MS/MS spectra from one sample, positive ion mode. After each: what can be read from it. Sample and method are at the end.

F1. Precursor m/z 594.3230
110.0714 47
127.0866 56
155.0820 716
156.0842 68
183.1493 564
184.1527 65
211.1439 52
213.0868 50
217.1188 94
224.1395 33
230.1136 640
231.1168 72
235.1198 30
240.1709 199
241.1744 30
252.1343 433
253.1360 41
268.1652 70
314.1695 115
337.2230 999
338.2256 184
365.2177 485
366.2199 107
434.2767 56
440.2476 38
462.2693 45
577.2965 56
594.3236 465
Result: Tentatively CCC(C)C(NC(=O)C1CCCN1C(=O)CNC(=O)C1CCCN1)C(=O)N1CCCC1C(=O)NC(CC(N)=O)C(=O)O or a related isomer (C27H43N7O8, [M+H]+). Confidence 0.68. Retention time: 2.7 min.
Candidates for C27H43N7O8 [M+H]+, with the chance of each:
  CCC(C)C(NC(=O)C1CCCN1C(=O)CNC(=O)C1CCCN1)C(=O)N1CCCC1C(=O)NC(CC(N)=O)C(=O)O: 68%
  CC(C)CC(NC(=O)C1CCCN1C(=O)CNC(=O)C1CCCN1)C(=O)N1CCCC1C(=O)NC(CC(N)=O)C(=O)O (in silico): 4%
  other: 28%
Peaks:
  m/z 110.0714 C5H8N3+
  m/z 127.0866 C6H11N2O+
  m/z 155.0820 C7H11N2O2+
  m/z 183.1493 C10H19N2O+
  m/z 211.1439 C11H19N2O2+
  m/z 240.1709 C12H22N3O2+
  m/z 252.1343 C12H18N3O3+
  m/z 268.1652 C13H22N3O3+
  m/z 577.2965 C27H41N6O8+ loss of NH3
  m/z 594.3236 C27H44N7O8+ precursor

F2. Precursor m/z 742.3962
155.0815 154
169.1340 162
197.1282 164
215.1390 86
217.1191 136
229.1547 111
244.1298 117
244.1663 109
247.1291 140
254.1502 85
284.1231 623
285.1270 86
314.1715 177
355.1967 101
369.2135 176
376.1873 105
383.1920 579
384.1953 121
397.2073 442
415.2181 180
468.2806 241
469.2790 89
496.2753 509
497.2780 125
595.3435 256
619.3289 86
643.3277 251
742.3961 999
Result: Tentatively CCC(C)C(NC(=O)C(CCC(=O)O)NC(=O)CNC(=O)C1CCCN1C(=O)C(N)C(C)C)C(=O)NC(C(=O)NC(CCC(=O)O)C(=O)O)C(C)C or a related isomer (C33H55N7O12, [M+H]+). Confidence 0.60. Retention time: 3.0 min.
Candidates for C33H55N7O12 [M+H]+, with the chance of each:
  CCC(C)C(NC(=O)C(CCC(=O)O)NC(=O)CNC(=O)C1CCCN1C(=O)C(N)C(C)C)C(=O)NC(C(=O)NC(CCC(=O)O)C(=O)O)C(C)C: 60%
  CC(C)CC(NC(=O)C(CCC(=O)O)NC(=O)CNC(=O)C1CCCN1C(=O)C(N)C(C)C)C(=O)NC(C(=O)NC(CCC(=O)O)C(=O)O)C(C)C (in silico): 3%
  other: 37%
Peaks:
  m/z 155.0815 C7H11N2O2+
  m/z 169.1340 C9H17N2O+
  m/z 197.1282 C10H17N2O2+
  m/z 215.1390 C10H19N2O3+
  m/z 229.1547 C11H21N2O3+
  m/z 244.1663 C11H22N3O3+
  m/z 254.1502 C12H20N3O3+
  m/z 643.3277 C28H47N6O11+ loss of C5H9NO
  m/z 742.3961 C33H56N7O12+ precursor

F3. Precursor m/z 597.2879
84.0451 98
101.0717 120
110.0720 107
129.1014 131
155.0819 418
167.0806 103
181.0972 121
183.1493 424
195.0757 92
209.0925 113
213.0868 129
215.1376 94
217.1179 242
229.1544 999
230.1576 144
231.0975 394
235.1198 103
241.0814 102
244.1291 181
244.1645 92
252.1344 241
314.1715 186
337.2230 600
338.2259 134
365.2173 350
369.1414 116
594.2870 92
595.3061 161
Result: Ion C26H41N6O10+, likely [M+H]+ of C26H40N6O10; structure open. Confidence 0.77. Retention time: 2.9 min.
Peaks:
  m/z 84.0451 C4H6NO+
  m/z 101.0717 C4H9N2O+
  m/z 110.0720 C5H8N3+
  m/z 129.1014 C6H13N2O+
  m/z 155.0819 C7H11N2O2+
  m/z 167.0806 C8H11N2O2+
  m/z 181.0972 C9H13N2O2+
  m/z 183.1493 C10H19N2O+
  m/z 195.0757 C9H11N2O3+
  m/z 209.0925 C10H13N2O3+
  m/z 229.1544 C11H21N2O3+
  m/z 244.1291 C10H18N3O4+
  m/z 244.1645 C11H22N3O3+
  m/z 252.1344 C12H18N3O3+
  m/z 369.1414 C15H21N4O7+

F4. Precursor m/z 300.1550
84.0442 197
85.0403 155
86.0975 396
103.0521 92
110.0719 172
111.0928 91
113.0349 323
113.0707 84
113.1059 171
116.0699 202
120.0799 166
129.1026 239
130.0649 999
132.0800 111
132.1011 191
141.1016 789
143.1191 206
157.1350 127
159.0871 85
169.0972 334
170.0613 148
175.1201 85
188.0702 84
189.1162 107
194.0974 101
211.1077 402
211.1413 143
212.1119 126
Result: Ion formula probably C13H22N3O5+. A better scan would help confirm this. Confidence 0.67. Retention time: 2.3 min.
Peaks:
  m/z 84.0442 C4H6NO+
  m/z 85.0403 C3H5N2O+
  m/z 86.0975 C5H12N+
  m/z 103.0521 C3H7N2O2+ loss of C10H15NO3
  m/z 110.0719 C5H8N3+ loss of C8H14O5
  m/z 111.0928 C6H11N2+ loss of C7H11NO5
  m/z 113.0349 C4H5N2O2+ loss of C9H17NO3
  m/z 113.0707 C5H9N2O+ loss of C8H13NO4
  m/z 113.1059 C6H13N2+ loss of C7H9NO5
  m/z 116.0699 C5H10NO2+ loss of C8H12N2O3
  m/z 120.0799 C8H10N+ loss of C5H12N2O5
  m/z 129.1026 C6H13N2O+ loss of C7H9NO4
  m/z 130.0649 C9H8N+ loss of C4H14N2O5
  m/z 132.0800 C9H10N+ loss of C4H12N2O5
  m/z 132.1011 C6H14NO2+ loss of C7H8N2O3
  m/z 141.1016 C7H13N2O+ loss of C6H9NO4
  m/z 143.1191 C7H15N2O+ loss of C6H7NO4
  m/z 157.1350 C8H17N2O+ loss of C5H5NO4
  m/z 169.0972 C8H13N2O2+ loss of C5H9NO3
  m/z 170.0613 C11H8NO+ loss of C2H14N2O4
  m/z 188.0702 C11H10NO2+ loss of C2H12N2O3
  m/z 211.1077 C10H15N2O3+ loss of C3H7NO2

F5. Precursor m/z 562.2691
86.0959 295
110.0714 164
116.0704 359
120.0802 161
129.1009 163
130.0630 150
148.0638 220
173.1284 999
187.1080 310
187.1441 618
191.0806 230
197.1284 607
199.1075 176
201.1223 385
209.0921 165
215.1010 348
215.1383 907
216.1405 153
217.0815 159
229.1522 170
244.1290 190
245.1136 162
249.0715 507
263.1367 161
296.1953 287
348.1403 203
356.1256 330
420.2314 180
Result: Ion C23H40N5O11+, likely [M+H]+ of C23H39N5O11; structure open. A better scan would help confirm this. Confidence 0.93. Retention time: 2.3 min.
Peaks:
  m/z 86.0959 C5H12N+
  m/z 110.0714 C5H8N3+
  m/z 116.0704 C5H10NO2+
  m/z 120.0802 C8H10N+
  m/z 173.1284 C8H17N2O2+
  m/z 187.1080 C8H15N2O3+
  m/z 187.1441 C9H19N2O2+
  m/z 191.0806 C10H11N2O2+
  m/z 197.1284 C10H17N2O2+
  m/z 199.1075 C9H15N2O3+
  m/z 201.1223 C9H17N2O3+
  m/z 209.0921 C10H13N2O3+
  m/z 215.1383 C10H19N2O3+
  m/z 217.0815 C8H13N2O5+
  m/z 229.1522 C11H21N2O3+
  m/z 244.1290 C10H18N3O4+
  m/z 245.1136 C10H17N2O5+

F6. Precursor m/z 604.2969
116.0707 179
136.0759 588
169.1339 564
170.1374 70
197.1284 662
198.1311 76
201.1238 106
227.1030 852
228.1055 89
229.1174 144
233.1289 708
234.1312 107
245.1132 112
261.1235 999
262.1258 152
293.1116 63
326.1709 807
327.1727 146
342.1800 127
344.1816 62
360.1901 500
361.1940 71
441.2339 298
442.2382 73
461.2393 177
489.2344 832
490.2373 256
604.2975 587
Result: Likely beta-casochemotide-1, CC(C)C(NC(=O)C1CCCN1C(=O)C(N)Cc1ccc(O)cc1)C(=O)NC(CCC(=O)O)C(=O)N1CCCC1C(=O)O or a close isomer (C29H41N5O9, [M+H]+). Confidence 0.74. Retention time: 2.9 min.
Candidates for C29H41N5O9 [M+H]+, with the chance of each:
  beta-casochemotide-1, CC(C)C(NC(=O)C1CCCN1C(=O)C(N)Cc1ccc(O)cc1)C(=O)NC(CCC(=O)O)C(=O)N1CCCC1C(=O)O: 74%
  other: 26%
Peaks:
  m/z 116.0707 C5H10NO2+
  m/z 136.0759 C8H10NO+
  m/z 169.1339 C9H17N2O+
  m/z 197.1284 C10H17N2O2+
  m/z 201.1238 C9H17N2O3+
  m/z 227.1030 C10H15N2O4+
  m/z 229.1174 C10H17N2O4+
  m/z 233.1289 C13H17N2O2+
  m/z 245.1132 C10H17N2O5+
  m/z 261.1235 C14H17N2O3+
  m/z 489.2344 C24H33N4O7+ loss of C5H9NO2
  m/z 604.2975 C29H42N5O9+ precursor

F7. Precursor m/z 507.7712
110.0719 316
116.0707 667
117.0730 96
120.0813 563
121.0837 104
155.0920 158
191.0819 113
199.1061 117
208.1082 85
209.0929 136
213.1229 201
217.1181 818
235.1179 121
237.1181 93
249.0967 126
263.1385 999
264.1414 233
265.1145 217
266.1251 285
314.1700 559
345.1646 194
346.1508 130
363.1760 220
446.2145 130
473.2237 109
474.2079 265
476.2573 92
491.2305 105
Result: By mass alone: 116.0707 C5H10NO2+. Retention time: 2.7 min.

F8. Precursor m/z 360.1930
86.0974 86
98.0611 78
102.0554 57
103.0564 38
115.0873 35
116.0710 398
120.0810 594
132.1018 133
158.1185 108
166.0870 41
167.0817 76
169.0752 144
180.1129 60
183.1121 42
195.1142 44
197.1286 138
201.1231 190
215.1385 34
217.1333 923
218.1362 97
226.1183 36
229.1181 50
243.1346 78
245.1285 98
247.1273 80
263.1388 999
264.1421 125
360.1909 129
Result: Tentatively Pro-Phe-Pro, O=C(NC(Cc1ccccc1)C(=O)N1CCCC1C(=O)O)C1CCCN1 or a related isomer (C19H25N3O4, [M+H]+). Confidence 0.54. Retention time: 2.8 min.
Candidates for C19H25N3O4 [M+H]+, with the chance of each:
  Pro-Phe-Pro, O=C(NC(Cc1ccccc1)C(=O)N1CCCC1C(=O)O)C1CCCN1: 54%
  Phe-Pro-Pro, NC(Cc1ccccc1)C(=O)N1CCCC1C(=O)N1CCCC1C(=O)O: 8%
  other: 38%
Peaks:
  m/z 86.0974 C5H12N+
  m/z 98.0611 C5H8NO+
  m/z 102.0554 C4H8NO2+
  m/z 116.0710 C5H10NO2+
  m/z 120.0810 C8H10N+
  m/z 132.1018 C6H14NO2+
  m/z 158.1185 C8H16NO2+
  m/z 166.0870 C9H12NO2+ loss of C10H14N2O2
  m/z 167.0817 C8H11N2O2+ loss of C11H15NO2
  m/z 169.0752 C11H9N2+ loss of C8H17NO4
  m/z 180.1129 C9H14N3O+ loss of C10H12O3
  m/z 183.1121 C9H15N2O2+ loss of C10H11NO2
  m/z 195.1142 C10H15N2O2+ loss of C9H11NO2
  m/z 197.1286 C10H17N2O2+ loss of C9H9NO2
  m/z 201.1231 C9H17N2O3+ loss of C10H9NO
  m/z 217.1333 C13H17N2O+ loss of C6H9NO3
  m/z 229.1181 C10H17N2O4+ loss of C9H9N
  m/z 243.1346 C11H19N2O4+ loss of C8H7N
  m/z 245.1285 C14H17N2O2+ loss of C5H9NO2
  m/z 263.1388 C14H19N2O3+ loss of C5H7NO
  m/z 360.1909 C19H26N3O4+ precursor

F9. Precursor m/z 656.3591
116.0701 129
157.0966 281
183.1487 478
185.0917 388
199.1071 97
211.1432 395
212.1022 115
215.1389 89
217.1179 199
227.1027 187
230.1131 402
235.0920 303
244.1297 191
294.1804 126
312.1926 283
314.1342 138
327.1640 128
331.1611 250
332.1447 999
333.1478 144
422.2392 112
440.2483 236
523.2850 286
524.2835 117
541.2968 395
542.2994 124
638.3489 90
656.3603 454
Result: By mass alone: 116.0701 C5H10NO2+. Retention time: 2.5 min.

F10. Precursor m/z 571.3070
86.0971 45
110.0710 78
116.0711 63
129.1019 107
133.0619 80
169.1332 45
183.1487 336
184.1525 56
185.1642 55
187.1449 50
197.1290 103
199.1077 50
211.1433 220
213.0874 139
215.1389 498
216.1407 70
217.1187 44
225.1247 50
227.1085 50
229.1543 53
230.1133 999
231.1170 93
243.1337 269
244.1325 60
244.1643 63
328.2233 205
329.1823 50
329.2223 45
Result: Ion formula probably C25H43N6O9+. Confidence 0.57. Retention time: 2.6 min.
Candidates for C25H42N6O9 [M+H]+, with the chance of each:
  CCC(C)C(NC(=O)C(N)CCC(=O)O)C(=O)NC(C(=O)N1CCCC1C(=O)NC(CC(N)=O)C(=O)O)C(C)C: 29%
  other: 71%
Peaks:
  m/z 86.0971 C5H12N+
  m/z 110.0710 C5H8N3+
  m/z 116.0711 C5H10NO2+
  m/z 129.1019 C6H13N2O+
  m/z 133.0619 C4H9N2O3+
  m/z 169.1332 C9H17N2O+
  m/z 183.1487 C10H19N2O+
  m/z 185.1642 C10H21N2O+
  m/z 187.1449 C9H19N2O2+
  m/z 197.1290 C10H17N2O2+
  m/z 199.1077 C9H15N2O3+
  m/z 211.1433 C11H19N2O2+
  m/z 215.1389 C10H19N2O3+
  m/z 225.1247 C11H17N2O3+
  m/z 229.1543 C11H21N2O3+
  m/z 230.1133 C9H16N3O4+
  m/z 244.1325 C15H18NO2+
  m/z 244.1643 C11H22N3O3+
  m/z 328.2233 C16H30N3O4+

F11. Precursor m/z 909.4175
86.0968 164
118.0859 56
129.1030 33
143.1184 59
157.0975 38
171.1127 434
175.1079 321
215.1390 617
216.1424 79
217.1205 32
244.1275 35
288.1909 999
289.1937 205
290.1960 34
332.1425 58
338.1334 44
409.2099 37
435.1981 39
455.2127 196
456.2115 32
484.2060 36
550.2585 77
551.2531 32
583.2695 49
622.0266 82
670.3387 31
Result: Ion formula probably C40H61N8O16+. Confidence 0.80. Retention time: 2.5 min.
Candidates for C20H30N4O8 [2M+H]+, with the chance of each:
  CC(C)C(NC(=O)C1CCCN1C(=O)C(CCC(=O)O)NC(=O)C1CCC(=O)N1)C(=O)O (in silico): 16%
  other: 84%
Peaks:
  m/z 86.0968 C5H12N+
  m/z 118.0859 C5H12NO2+
  m/z 143.1184 C7H15N2O+
  m/z 171.1127 C8H15N2O2+
  m/z 175.1079 C7H15N2O3+

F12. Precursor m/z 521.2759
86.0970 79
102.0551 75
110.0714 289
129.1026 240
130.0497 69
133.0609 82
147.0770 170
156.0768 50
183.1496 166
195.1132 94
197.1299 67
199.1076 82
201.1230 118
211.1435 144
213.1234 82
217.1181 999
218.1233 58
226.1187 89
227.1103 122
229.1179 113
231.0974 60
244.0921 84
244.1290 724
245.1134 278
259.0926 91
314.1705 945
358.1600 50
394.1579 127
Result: By mass alone: 102.0551 C4H8NO2+, 86.0970 C5H12N+. Retention time: 2.7 min.

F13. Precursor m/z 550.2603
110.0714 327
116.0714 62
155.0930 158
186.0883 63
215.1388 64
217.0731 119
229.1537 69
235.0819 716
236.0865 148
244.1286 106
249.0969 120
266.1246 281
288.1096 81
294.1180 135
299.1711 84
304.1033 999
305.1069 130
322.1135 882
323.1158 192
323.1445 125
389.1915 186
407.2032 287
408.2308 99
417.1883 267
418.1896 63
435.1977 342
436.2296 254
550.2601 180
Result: Ion formula probably C24H36N7O8+. A better scan would help confirm this. Confidence 0.69. Retention time: 2.4 min.
Peaks:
  m/z 110.0714 C5H8N3+
  m/z 116.0714 C5H10NO2+
  m/z 155.0930 C6H11N4O+
  m/z 186.0883 C7H12N3O3+
  m/z 215.1388 C10H19N2O3+
  m/z 229.1537 C11H21N2O3+
  m/z 550.2601 C24H36N7O8+ precursor

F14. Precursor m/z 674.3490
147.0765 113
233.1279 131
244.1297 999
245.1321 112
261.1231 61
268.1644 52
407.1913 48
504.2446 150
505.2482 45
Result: Tentatively CC(N)C(=O)NC(C(=O)N1CCCC1C(=O)NC(Cc1ccc(O)cc1)C(=O)N1CCCC1C(=O)NC(CCC(N)=O)C(=O)O)C(C)C or a related isomer (C32H47N7O9, [M+H]+). Confidence 0.51. Retention time: 2.8 min.
Candidates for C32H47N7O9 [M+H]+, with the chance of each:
  CC(N)C(=O)NC(C(=O)N1CCCC1C(=O)NC(Cc1ccc(O)cc1)C(=O)N1CCCC1C(=O)NC(CCC(N)=O)C(=O)O)C(C)C: 51%
  other: 49%
Peaks:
  m/z 147.0765 C5H11N2O3+
  m/z 233.1279 C13H17N2O2+
  m/z 261.1231 C14H17N2O3+

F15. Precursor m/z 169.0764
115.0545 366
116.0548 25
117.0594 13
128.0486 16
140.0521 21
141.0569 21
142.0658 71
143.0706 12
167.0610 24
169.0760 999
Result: Tentatively Norharman, c1ccc2c(c1)[nH]c1cnccc12 (C11H8N2, [M+H]+). Likely class: Indoles and derivatives. Confidence 0.58. Retention time: 2.8 min.
Candidates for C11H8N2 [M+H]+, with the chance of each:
  Norharman, c1ccc2c(c1)[nH]c1cnccc12: 58%
  5-Carboline, c1ccc2c(c1)[nH]c1ccncc12: 5%
  other: 37%
Peaks:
  m/z 115.0545 C9H7+ loss of C2H2N2
  m/z 128.0486 C9H6N+ loss of C2H3N
  m/z 142.0658 C10H8N+ loss of HCN
  m/z 169.0760 C11H9N2+ precursor

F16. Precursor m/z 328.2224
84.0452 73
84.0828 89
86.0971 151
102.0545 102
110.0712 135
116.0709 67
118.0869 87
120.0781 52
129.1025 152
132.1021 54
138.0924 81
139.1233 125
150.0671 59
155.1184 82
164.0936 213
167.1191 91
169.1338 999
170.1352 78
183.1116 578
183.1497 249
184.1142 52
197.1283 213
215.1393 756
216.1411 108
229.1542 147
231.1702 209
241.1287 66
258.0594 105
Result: Ion formula probably C16H30N3O4+. Confidence 0.68. Retention time: 2.7 min.
Peaks:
  m/z 84.0452 C4H6NO+
  m/z 86.0971 C5H12N+
  m/z 102.0545 C4H8NO2+
  m/z 110.0712 C5H8N3+
  m/z 116.0709 C5H10NO2+
  m/z 118.0869 C5H12NO2+
  m/z 129.1025 C6H13N2O+ loss of C10H17NO3
  m/z 132.1021 C6H14NO2+ loss of C10H16N2O2
  m/z 138.0924 C8H12NO+ loss of C8H18N2O3
  m/z 139.1233 C8H15N2+ loss of C8H15NO4
  m/z 150.0671 C7H8N3O+ loss of C9H22O3
  m/z 155.1184 C8H15N2O+ loss of C8H15NO3
  m/z 164.0936 C6H14NO4+ loss of C10H16N2
  m/z 167.1191 C9H15N2O+ loss of C7H15NO3
  m/z 169.1338 C9H17N2O+ loss of C7H13NO3
  m/z 183.1116 C9H15N2O2+ loss of C7H15NO2
  m/z 183.1497 C10H19N2O+ loss of C6H11NO3
  m/z 197.1283 C10H17N2O2+ loss of C6H13NO2
  m/z 215.1393 C10H19N2O3+ loss of C6H11NO
  m/z 229.1542 C11H21N2O3+ loss of C5H9NO
  m/z 231.1702 C11H23N2O3+ loss of C5H7NO

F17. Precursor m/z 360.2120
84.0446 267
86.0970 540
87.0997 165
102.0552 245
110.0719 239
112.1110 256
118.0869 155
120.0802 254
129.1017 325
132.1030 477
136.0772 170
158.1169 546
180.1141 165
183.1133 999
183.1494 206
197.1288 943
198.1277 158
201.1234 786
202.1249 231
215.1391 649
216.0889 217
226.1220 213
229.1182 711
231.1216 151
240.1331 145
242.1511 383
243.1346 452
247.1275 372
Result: Ion formula probably C16H30N3O6+. Confidence 0.60. Retention time: 2.7 min.
Candidates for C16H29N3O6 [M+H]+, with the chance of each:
  Leu-Glu-Val, CC(C)CC(N)C(=O)NC(CCC(=O)O)C(=O)NC(C(=O)O)C(C)C: 14%
  Ile-Glu-Val, CCC(C)C(N)C(=O)NC(CCC(=O)O)C(=O)NC(C(=O)O)C(C)C: 9%
  Glu-Val-Leu, CC(C)CC(NC(=O)C(NC(=O)C(N)CCC(=O)O)C(C)C)C(=O)O: 5%
  Val-Glu-Ile, CCC(C)C(NC(=O)C(CCC(=O)O)NC(=O)C(N)C(C)C)C(=O)O: 5%
  Glu-Ile-Val, CCC(C)C(NC(=O)C(N)CCC(=O)O)C(=O)NC(C(=O)O)C(C)C: 4%
  other: 63%
Peaks:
  m/z 84.0446 C4H6NO+
  m/z 86.0970 C5H12N+
  m/z 102.0552 C4H8NO2+
  m/z 110.0719 C5H8N3+
  m/z 112.1110 C7H14N+
  m/z 118.0869 C5H12NO2+
  m/z 120.0802 C8H10N+
  m/z 129.1017 C6H13N2O+
  m/z 132.1030 C6H14NO2+
  m/z 136.0772 C8H10NO+
  m/z 158.1169 C8H16NO2+
  m/z 180.1141 C9H14N3O+ loss of C7H16O5
  m/z 183.1133 C9H15N2O2+ loss of C7H15NO4
  m/z 183.1494 C10H19N2O+ loss of C6H11NO5
  m/z 197.1288 C10H17N2O2+ loss of C6H13NO4
  m/z 198.1277 C14H16N+ loss of C2H14N2O6
  m/z 201.1234 C9H17N2O3+ loss of C7H13NO3
  m/z 215.1391 C10H19N2O3+ loss of C6H11NO3
  m/z 216.0889 C9H14NO5+ loss of C7H16N2O
  m/z 226.1220 C15H16NO+ loss of CH14N2O5
  m/z 229.1182 C10H17N2O4+ loss of C6H13NO2
  m/z 240.1331 C11H18N3O3+ loss of C5H12O3
  m/z 242.1511 C11H20N3O3+ loss of C5H10O3
  m/z 243.1346 C11H19N2O4+ loss of C5H11NO2
  m/z 247.1275 C10H19N2O5+ loss of C6H11NO

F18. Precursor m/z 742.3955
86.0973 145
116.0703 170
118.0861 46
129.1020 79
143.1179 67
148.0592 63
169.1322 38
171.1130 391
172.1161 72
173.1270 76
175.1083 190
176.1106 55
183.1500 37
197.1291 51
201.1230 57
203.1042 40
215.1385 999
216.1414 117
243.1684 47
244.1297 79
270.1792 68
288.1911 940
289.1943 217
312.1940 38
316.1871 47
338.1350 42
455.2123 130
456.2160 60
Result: By mass alone: 116.0703 C5H10NO2+, 86.0973 C5H12N+. Retention time: 2.4 min.

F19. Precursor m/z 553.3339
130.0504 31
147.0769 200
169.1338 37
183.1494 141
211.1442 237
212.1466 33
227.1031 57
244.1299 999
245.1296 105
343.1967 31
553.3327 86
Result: Tentatively CC(C)CC(N)C(=O)N1CCCC1C(=O)NC(C(=O)N1CCCC1C(=O)NC(CCC(N)=O)C(=O)O)C(C)C or a related isomer (C26H44N6O7, [M+H]+). Confidence 0.54. Retention time: 2.8 min.
Candidates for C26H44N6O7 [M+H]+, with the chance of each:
  CC(C)CC(N)C(=O)N1CCCC1C(=O)NC(C(=O)N1CCCC1C(=O)NC(CCC(N)=O)C(=O)O)C(C)C: 54%
  CCC(C)C(N)C(=O)N1CCCC1C(=O)NC(C(=O)N1CCCC1C(=O)NC(CCC(N)=O)C(=O)O)C(C)C (in silico): 7%
  other: 39%
Peaks:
  m/z 147.0769 C5H11N2O3+
  m/z 183.1494 C10H19N2O+
  m/z 211.1442 C11H19N2O2+
  m/z 244.1299 C10H18N3O4+
  m/z 245.1296 C14H17N2O2+
  m/z 553.3327 C26H45N6O7+ precursor

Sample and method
Source given for the study: environmental samples
Instrument: maXis
Preparation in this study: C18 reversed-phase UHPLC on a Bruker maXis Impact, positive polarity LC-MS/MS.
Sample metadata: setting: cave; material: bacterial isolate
Dataset: Cave Bacteria Metabolic Profiling
